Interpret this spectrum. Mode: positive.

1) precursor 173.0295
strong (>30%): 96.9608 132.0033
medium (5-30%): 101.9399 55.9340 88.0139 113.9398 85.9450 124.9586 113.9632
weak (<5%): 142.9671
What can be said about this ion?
Likely inorganic or metal-containing ion. tR 0.1 min.

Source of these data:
Organism or sample type: Aspergillus section Flavi
Instrument: Agilent Quadrupole Time-of-Flight LC/MS
Preparation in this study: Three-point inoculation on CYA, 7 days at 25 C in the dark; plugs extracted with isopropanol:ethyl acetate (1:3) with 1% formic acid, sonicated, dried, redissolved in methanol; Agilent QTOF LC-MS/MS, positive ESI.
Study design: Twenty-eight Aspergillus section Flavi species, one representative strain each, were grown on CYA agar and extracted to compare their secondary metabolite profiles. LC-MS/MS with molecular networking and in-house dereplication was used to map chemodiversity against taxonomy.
Sample metadata: extract: isopropanol:ethyl acetate (1:3) with 1% formic acid; material: agar culture plugs; medium: Czapek yeast agar (CYA); time: 7 days
Data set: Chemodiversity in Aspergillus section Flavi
